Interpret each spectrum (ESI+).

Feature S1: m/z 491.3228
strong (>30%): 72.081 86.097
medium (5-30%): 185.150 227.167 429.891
Ion formula probably C26H43N4O5+. Elutes at 16.3 min.
Peak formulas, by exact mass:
m/z 72.081 C4H10N+
m/z 86.097 C5H12N+
Possible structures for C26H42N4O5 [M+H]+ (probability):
CC(C)CC(N)C(=O)NC(CC(C)C)C(=O)NC(C(=O)NC(Cc1ccccc1)C(=O)O)C(C)C 0.40
other 0.60

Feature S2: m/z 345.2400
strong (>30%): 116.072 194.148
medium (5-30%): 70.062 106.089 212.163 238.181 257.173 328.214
Ion formula probably C17H33N2O5+. This scan alone may not settle the call. Much of the strong signal is not assigned to this ion. Elutes at 18.0 min.

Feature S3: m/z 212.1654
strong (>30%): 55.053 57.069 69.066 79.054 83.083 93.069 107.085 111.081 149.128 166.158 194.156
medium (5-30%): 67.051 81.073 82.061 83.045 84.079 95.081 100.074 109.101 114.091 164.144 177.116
Ion C12H22NO2+, likely [M+H]+ of C12H21NO2; structure open. Elutes at 18.0 min.
Peak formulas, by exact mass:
m/z 57.069 C4H9+
m/z 79.054 C6H7+
m/z 93.069 C7H9+
m/z 107.085 C8H11+
m/z 109.101 C8H13+
m/z 111.081 C7H11O+
m/z 114.091 C6H12NO+
m/z 164.144 C11H18N+
m/z 166.158 C11H20N+

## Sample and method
Organism: Vibrio cholerae
Mass spectrometer: 6530A Q-TOF LC/MS
Medium: Lysogeny Broth
Strain: O1 El Tor A1552 smooth variant
Title: Vibrio cholerae in planktonic and biofilm growth modes exposed to Ag nanoparticles
Repository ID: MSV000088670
